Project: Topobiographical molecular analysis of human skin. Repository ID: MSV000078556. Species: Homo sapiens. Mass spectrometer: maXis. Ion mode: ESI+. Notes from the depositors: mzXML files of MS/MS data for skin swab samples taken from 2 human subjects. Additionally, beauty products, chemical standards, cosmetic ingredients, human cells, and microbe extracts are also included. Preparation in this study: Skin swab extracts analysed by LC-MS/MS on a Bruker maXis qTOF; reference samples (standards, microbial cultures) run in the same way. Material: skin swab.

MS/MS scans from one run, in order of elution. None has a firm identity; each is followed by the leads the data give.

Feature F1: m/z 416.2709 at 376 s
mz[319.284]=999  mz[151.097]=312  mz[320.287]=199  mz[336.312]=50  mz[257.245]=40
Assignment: [M+NH4]+ of C18H38O7S; probably 2-[2-(2-dodecoxyethoxy)ethoxy]ethyl hydrogen sulfate, CCCCCCCCCCCCOCCOCCOCCOS(=O)(=O)O or a near isomer.
Possible structures for C18H38O7S [M+NH4]+ (probability): 2-[2-(2-dodecoxyethoxy)ethoxy]ethyl hydrogen sulfate, CCCCCCCCCCCCOCCOCCOCCOS(=O)(=O)O 74%; not listed 26%
Fragment ions: 319.284 = C18H39O4+ (loss of H3NO3S); 257.245 = C16H33O2+; 151.097 = C6H15O4+

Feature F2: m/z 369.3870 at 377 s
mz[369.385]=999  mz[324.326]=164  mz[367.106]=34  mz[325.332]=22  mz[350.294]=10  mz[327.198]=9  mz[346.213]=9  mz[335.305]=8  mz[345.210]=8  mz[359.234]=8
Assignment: [M+H]+ of C23H48N2O; a weak lead is Stearamidopropyl dimethylamine, CCCCCCCCCCCCCCCCCC(=O)NCCCN(C)C or something close to it.
Possible structures for C23H48N2O [M+H]+ (probability): Stearamidopropyl dimethylamine, CCCCCCCCCCCCCCCCCC(=O)NCCCN(C)C 66%; N-[3-(dimethylamino)propyl]-16-methylheptadecanamide, CC(C)CCCCCCCCCCCCCCC(=O)NCCCN(C)C 4%; not listed 30%
Fragment ions: 369.385 = C23H49N2O+ precursor; 324.326 = C21H42NO+ (loss of C2H7N)

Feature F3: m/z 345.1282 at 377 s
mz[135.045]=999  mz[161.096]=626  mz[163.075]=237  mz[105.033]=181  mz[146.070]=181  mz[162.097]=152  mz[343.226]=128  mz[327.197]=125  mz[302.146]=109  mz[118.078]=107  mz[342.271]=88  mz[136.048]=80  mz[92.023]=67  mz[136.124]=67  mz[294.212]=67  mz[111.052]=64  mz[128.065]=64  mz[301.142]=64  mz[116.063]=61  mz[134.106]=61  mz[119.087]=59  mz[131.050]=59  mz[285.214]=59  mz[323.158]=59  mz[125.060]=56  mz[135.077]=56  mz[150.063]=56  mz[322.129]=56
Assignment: C20H22ClO3+; most likely C20H21ClO3 as [M+H]+. No structure assigned. A better scan would help confirm this.
Possible structures for C20H21ClO3 [M+H]+ (probability): COc1ccc(C(=O)C(Cl)C(=O)c2ccc(C(C)(C)C)cc2)cc1 38%; not listed 62%
Fragment ions: 163.075 = C10H11O2+; 161.096 = C11H13O+; 135.045 = C8H7O2+; 131.050 = C9H7O+; 125.060 = C7H9O2+; 105.033 = C7H5O+

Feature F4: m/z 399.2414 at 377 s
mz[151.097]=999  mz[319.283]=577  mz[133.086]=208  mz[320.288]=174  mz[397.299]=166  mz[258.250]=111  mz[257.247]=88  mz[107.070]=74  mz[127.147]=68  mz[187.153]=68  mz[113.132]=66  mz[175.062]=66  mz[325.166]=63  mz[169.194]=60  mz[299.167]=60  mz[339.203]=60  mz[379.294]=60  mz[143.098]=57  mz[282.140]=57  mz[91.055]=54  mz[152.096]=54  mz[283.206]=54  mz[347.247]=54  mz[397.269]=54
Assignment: [M+H]+ of C18H38O7S; probably 2-[2-(2-dodecoxyethoxy)ethoxy]ethyl hydrogen sulfate, CCCCCCCCCCCCOCCOCCOCCOS(=O)(=O)O or a near isomer.
Possible structures for C18H38O7S [M+H]+ (probability): 2-[2-(2-dodecoxyethoxy)ethoxy]ethyl hydrogen sulfate, CCCCCCCCCCCCOCCOCCOCCOS(=O)(=O)O 70%; not listed 30%
Fragment ions: 325.166 = C14H29O6S+ (loss of C4H10O); 319.283 = C18H39O4+ (loss of SO3); 299.167 = C16H27O3S+; 283.206 = C17H31OS+; 257.247 = C16H33O2+; 169.194 = C12H25+; 151.097 = C6H15O4+; 133.086 = C6H13O3+; 127.147 = C9H19+; 113.132 = C8H17+; 107.070 = C4H11O3+; 91.055 = C7H7+

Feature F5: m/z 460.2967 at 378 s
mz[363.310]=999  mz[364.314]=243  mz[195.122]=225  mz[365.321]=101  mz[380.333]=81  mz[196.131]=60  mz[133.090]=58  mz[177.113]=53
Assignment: [M+NH4]+ of C20H42O8S; a weak lead is CCCCCCCCCCCCOCCOCCOCCOCCOS(=O)(=O)O or something close to it. Class: Organic sulfuric acids and derivatives.
Possible structures for C20H42O8S [M+NH4]+ (probability): CCCCCCCCCCCCOCCOCCOCCOCCOS(=O)(=O)O 60%; not listed 40%
Fragment ions: 363.310 = C20H43O5+ (loss of H3NO3S); 196.131 = C11H18NO2+; 195.122 = C8H19O5+; 177.113 = C8H17O4+

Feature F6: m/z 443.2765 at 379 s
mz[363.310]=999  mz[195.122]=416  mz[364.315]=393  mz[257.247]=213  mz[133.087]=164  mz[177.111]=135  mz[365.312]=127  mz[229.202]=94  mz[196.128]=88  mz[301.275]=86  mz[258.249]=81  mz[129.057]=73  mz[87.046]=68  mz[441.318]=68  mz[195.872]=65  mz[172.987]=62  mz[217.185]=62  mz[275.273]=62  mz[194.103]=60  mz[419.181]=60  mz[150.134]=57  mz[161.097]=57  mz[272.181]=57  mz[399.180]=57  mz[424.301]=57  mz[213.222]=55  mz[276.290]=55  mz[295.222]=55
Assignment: [M+H]+ of C20H43O8P; a weak lead is CCCCCCCCCCCCOCCOCCOCCOCCOP(=O)(O)O or something close to it. A better scan would help confirm this.
Possible structures for C20H43O8P [M+H]+ (probability): CCCCCCCCCCCCOCCOCCOCCOCCOP(=O)(O)O 60%; not listed 40%
Fragment ions: 363.310 = C20H43O5+ (loss of HPO3); 301.275 = C18H37O3+; 295.222 = C18H31O3+; 257.247 = C16H33O2+; 213.222 = C14H29O+; 195.122 = C8H19O5+; 177.111 = C8H17O4+; 161.097 = C11H13O+

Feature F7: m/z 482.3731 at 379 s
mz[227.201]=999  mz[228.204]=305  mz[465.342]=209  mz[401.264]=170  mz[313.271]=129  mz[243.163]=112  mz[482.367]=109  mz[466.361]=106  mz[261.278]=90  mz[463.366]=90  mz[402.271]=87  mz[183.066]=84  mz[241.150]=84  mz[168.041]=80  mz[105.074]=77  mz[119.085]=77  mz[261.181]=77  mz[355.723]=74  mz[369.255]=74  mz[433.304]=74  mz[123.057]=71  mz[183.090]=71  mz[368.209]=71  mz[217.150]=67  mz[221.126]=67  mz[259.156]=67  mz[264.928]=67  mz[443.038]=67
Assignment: [M+NH4]+ of C24H48O8; a weak lead is CCCCCCCCCCCC(=O)OCCOCCOCCOCCOCCOCCO or something close to it. A better scan would help confirm this.
Possible structures for C24H48O8 [M+NH4]+ (probability): CCCCCCCCCCCC(=O)OCCOCCOCCOCCOCCOCCO 62%; not listed 38%
Fragment ions: 482.367 = C24H52NO8+ precursor; 465.342 = C24H49O8+ (loss of NH3); 261.181 = C17H25O2+; 227.201 = C14H27O2+; 119.085 = C9H11+

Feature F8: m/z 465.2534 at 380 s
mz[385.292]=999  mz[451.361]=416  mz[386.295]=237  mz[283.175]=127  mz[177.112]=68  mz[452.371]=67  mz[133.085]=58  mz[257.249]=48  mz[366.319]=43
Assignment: [M+Na]+ of C20H42O8S; a weak lead is CCCCCCCCCCCCOCCOCCOCCOCCOS(=O)(=O)O or something close to it. A better scan would help confirm this.
Possible structures for C20H42O8S [M+Na]+ (probability): CCCCCCCCCCCCOCCOCCOCCOCCOS(=O)(=O)O 53%; not listed 47%
Fragment ions: 385.292 = C20H42NaO5+ (loss of SO3); 283.175 = C12H27O7+; 257.249 = C16H33O2+; 177.112 = C8H17O4+; 133.085 = C6H13O3+

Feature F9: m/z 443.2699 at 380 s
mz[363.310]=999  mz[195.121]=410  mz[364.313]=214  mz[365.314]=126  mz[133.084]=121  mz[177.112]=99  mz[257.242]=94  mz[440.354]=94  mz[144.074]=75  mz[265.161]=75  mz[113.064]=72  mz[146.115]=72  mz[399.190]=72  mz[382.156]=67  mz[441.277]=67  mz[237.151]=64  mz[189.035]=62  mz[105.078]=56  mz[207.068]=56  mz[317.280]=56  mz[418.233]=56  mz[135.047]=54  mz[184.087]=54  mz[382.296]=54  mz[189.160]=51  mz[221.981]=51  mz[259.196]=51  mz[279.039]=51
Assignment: C20H43O8S+; most likely C20H42O8S as [M+H]+. No structure assigned. A better scan would help confirm this.
Possible structures for C20H42O8S [M+H]+ (probability): CCCCCCCCCCCCOCCOCCOCCOCCOS(=O)(=O)O 36%; not listed 64%
Fragment ions: 363.310 = C20H43O5+ (loss of SO3); 265.161 = C12H25O6+; 237.151 = C11H25O3S+; 207.068 = C8H15O4S+; 177.112 = C8H17O4+; 135.047 = C5H11O2S+; 133.084 = C6H13O3+

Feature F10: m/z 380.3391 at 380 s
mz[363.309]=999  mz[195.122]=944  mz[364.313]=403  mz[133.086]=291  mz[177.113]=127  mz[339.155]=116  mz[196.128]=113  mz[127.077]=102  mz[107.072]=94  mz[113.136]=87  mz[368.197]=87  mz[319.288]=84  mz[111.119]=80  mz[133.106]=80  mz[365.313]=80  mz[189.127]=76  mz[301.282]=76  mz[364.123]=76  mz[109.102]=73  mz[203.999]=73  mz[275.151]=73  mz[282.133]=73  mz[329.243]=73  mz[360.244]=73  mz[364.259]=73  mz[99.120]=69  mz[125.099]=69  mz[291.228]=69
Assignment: [M+NH4]+ of C20H42O5; a weak lead is 3,6,9,12-Tetraoxatetracosan-1-ol, CCCCCCCCCCCCOCCOCCOCCOCCO or something close to it. Class: Organooxygen compounds.
Possible structures for C20H42O5 [M+NH4]+ (probability): 3,6,9,12-Tetraoxatetracosan-1-ol, CCCCCCCCCCCCOCCOCCOCCOCCO 59%; 2-[2-[2-[2-(10-methylundecoxy)ethoxy]ethoxy]ethoxy]ethanol, CC(C)CCCCCCCCCOCCOCCOCCOCCO 8%; 2-[2-[2-[2-(3-methylundecoxy)ethoxy]ethoxy]ethoxy]ethanol, CCCCCCCCC(C)CCOCCOCCOCCOCCO 3%; 2-[2-[2-[2-(9-methylundecoxy)ethoxy]ethoxy]ethoxy]ethanol, CCC(C)CCCCCCCCOCCOCCOCCOCCO 3%; 2-[2-[2-[2-(5-methylundecoxy)ethoxy]ethoxy]ethoxy]ethanol, CCCCCCC(C)CCCCOCCOCCOCCOCCO 3%; not listed 24%
Fragment ions: 363.309 = C20H43O5+ (loss of NH3); 195.122 = C8H19O5+; 109.102 = C8H13+

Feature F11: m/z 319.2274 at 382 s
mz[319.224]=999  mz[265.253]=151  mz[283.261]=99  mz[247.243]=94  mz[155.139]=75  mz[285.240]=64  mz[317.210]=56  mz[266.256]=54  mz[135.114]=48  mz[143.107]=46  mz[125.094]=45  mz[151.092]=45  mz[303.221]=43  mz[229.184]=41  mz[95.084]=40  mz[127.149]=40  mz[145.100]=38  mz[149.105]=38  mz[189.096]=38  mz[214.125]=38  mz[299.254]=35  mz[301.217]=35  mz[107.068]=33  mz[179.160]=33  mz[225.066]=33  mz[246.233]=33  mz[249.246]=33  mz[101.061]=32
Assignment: Best ion formula, uncertain: C20H31O3+.

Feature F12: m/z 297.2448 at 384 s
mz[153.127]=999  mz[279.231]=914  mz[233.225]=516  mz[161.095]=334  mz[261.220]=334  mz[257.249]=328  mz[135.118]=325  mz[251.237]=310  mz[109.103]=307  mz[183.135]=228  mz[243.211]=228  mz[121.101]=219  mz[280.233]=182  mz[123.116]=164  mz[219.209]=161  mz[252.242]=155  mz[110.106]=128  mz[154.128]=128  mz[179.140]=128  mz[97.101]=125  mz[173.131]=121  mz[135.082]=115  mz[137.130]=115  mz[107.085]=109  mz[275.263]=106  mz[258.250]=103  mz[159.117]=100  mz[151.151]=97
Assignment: C18H33O3+; most likely C18H32O3 as [M+H]+. No structure assigned.
Fragment ions: 279.231 = C18H31O2+ (loss of H2O); 261.220 = C18H29O+ (loss of 2 H2O); 251.237 = C17H31O+ (loss of CH2O2); 243.211 = C18H27+ (loss of 3 H2O); 233.225 = C17H29+ (loss of CH2O2 + H2O); 219.209 = C16H27+ (loss of C2H6O3); 183.135 = C11H19O2+; 179.140 = C12H19O+; 161.095 = C11H13O+; 159.117 = C12H15+; 153.127 = C10H17O+; 137.130 = C10H17+; 135.118 = C10H15+; 123.116 = C9H15+; 121.101 = C9H13+; 107.085 = C8H11+; 97.101 = C7H13+

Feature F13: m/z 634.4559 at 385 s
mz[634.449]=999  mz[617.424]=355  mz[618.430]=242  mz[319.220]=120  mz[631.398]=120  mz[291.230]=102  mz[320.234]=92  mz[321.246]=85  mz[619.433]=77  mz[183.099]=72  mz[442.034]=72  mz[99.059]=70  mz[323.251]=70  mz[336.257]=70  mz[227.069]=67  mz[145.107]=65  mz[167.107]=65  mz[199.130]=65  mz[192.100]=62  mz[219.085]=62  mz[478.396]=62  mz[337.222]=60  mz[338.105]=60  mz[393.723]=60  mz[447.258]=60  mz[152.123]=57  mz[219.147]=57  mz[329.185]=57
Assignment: Best ion formula, uncertain: C33H64NO10+. A better scan would help confirm this.
Fragment ions: 634.449 = C33H64NO10+ precursor; 617.424 = C33H61O10+ (loss of NH3); 447.258 = C22H39O9+; 338.105 = C12H20NO10+; 337.222 = C16H33O7+; 329.185 = C24H25O+; 320.234 = C23H30N+; 291.230 = C19H31O2+; 227.069 = C14H11O3+; 219.085 = C9H15O6+; 199.130 = C11H19O3+; 192.100 = C11H14NO2+; 183.099 = C10H15O3+; 167.107 = C10H15O2+

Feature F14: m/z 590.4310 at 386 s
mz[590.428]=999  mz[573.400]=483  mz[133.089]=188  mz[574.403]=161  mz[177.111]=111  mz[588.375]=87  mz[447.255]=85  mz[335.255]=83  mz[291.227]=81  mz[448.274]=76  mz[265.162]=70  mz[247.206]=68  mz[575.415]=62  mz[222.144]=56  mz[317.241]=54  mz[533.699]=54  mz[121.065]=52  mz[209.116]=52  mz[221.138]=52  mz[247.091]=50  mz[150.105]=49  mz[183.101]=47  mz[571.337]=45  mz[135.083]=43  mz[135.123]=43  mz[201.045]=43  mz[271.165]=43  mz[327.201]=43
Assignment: Composition C31H60NO9+; not identified further. A better scan would help confirm this.
Fragment ions: 590.428 = C31H60NO9+ precursor; 573.400 = C31H57O9+ (loss of NH3); 447.255 = C22H39O9+; 327.201 = C14H31O8+; 291.227 = C19H31O2+; 271.165 = C18H23O2+; 265.162 = C12H25O6+; 247.206 = C17H27O+; 209.116 = C12H17O3+; 183.101 = C10H15O3+; 121.065 = C8H9O+

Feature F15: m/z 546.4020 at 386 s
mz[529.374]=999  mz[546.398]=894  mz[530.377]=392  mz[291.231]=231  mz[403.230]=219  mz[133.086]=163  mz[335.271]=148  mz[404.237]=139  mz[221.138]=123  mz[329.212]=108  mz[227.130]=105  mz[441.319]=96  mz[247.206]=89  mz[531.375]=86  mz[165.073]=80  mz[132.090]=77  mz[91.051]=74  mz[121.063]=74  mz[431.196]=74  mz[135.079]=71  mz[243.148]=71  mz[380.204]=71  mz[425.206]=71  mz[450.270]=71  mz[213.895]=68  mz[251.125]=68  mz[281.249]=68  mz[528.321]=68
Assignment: C29H56NO8+; most likely C29H52O8 as [M+NH4]+. No structure assigned. A better scan would help confirm this.
Possible structures for C29H52O8 [M+NH4]+ (probability): CCCCCCC(C)(C)c1ccc(OCCOCCOCCOCCOCCOCCOCCO)cc1 6%; CCCCCCCCCc1ccc(OCCOCCOCCOCCOCCOCCOCCO)cc1 4%; not listed 90%
Fragment ions: 546.398 = C29H56NO8+ precursor; 529.374 = C29H53O8+ (loss of NH3); 441.319 = C25H45O6+; 403.230 = C20H35O8+; 291.231 = C19H31O2+; 281.249 = C18H33O2+; 251.125 = C14H19O4+; 247.206 = C17H27O+; 135.079 = C9H11O+; 121.063 = C8H9O+

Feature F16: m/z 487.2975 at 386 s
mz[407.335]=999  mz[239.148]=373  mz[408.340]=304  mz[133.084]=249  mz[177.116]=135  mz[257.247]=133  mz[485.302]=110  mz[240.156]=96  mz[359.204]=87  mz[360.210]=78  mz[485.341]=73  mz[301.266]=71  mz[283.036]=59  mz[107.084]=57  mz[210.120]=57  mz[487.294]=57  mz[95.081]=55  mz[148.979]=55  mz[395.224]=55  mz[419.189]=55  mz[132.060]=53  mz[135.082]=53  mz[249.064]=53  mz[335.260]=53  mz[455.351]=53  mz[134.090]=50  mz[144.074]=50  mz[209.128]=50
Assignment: [M+H]+ of C22H46O9S; a weak lead is C12-alkyl-5-ethoxy-sulfate, CCCCCCCCCCCCOCCOCCOCCOCCOCCOS(=O)(=O)O or something close to it. A better scan would help confirm this.
Possible structures for C22H46O9S [M+H]+ (probability): C12-alkyl-5-ethoxy-sulfate, CCCCCCCCCCCCOCCOCCOCCOCCOCCOS(=O)(=O)O 60%; not listed 40%
Fragment ions: 487.294 = C22H47O9S+ precursor; 407.335 = C22H47O6+ (loss of SO3); 395.224 = C18H35O9+ (loss of C4H12S); 257.247 = C16H33O2+; 135.082 = C6H15OS+; 133.084 = C6H13O3+; 107.084 = C8H11+

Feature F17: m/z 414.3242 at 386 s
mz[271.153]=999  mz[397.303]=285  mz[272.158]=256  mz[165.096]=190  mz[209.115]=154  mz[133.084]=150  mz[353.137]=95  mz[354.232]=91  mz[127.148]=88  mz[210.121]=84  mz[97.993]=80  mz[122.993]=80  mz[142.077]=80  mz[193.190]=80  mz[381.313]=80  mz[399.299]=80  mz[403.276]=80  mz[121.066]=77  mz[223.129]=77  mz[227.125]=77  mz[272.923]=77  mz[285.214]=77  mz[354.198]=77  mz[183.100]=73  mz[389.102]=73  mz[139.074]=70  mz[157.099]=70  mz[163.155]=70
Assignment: C23H44NO5+; most likely C23H40O5 as [M+NH4]+. No structure assigned. A better scan would help confirm this.
Possible structures for C23H40O5 [M+NH4]+ (probability): CCCCCCC(C)(C)c1ccc(OCCOCCOCCOCCO)cc1 35%; nonoxynol 4, CCCCCCCCCc1ccc(OCCOCCOCCOCCO)cc1 8%; not listed 57%
Fragment ions: 271.153 = C14H23O5+; 227.125 = C12H19O4+; 223.129 = C13H19O3+; 209.115 = C12H17O3+; 183.100 = C10H15O3+; 157.099 = C12H13+; 139.074 = C8H11O2+; 127.148 = C9H19+

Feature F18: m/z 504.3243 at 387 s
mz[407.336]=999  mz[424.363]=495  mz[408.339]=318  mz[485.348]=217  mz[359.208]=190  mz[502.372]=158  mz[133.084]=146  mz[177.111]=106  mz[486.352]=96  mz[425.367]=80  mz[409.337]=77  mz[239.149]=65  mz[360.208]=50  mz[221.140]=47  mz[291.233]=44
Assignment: Best ion formula, uncertain: C22H50NO9S+. A better scan would help confirm this.

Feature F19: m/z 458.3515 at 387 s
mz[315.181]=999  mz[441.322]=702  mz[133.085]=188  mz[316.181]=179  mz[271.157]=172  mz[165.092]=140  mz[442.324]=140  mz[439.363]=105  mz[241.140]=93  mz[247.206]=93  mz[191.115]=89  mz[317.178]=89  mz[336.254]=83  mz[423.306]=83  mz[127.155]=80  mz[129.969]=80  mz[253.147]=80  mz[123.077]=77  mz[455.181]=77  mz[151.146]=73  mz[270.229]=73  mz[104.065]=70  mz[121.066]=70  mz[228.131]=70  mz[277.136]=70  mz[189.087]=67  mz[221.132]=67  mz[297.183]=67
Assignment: C25H48NO6+; most likely C25H44O6 as [M+NH4]+. No structure assigned. A better scan would help confirm this.
Possible structures for C25H44O6 [M+NH4]+ (probability): CCCCCCC(C)(C)c1ccc(OCCOCCOCCOCCOCCO)cc1 34%; CCCCCCCCCc1ccc(OCCOCCOCCOCCOCCO)cc1 4%; CCCCCC(C)(CC)c1ccc(OCCOCCOCCOCCOCCO)cc1 3%; not listed 59%
Fragment ions: 441.322 = C25H45O6+ (loss of NH3); 423.306 = C25H43O5+ (loss of H2O + NH3); 315.181 = C16H27O6+; 247.206 = C17H27O+; 241.140 = C13H21O4+; 221.132 = C17H17+; 165.092 = C10H13O2+; 151.146 = C11H19+; 121.066 = C8H9O+
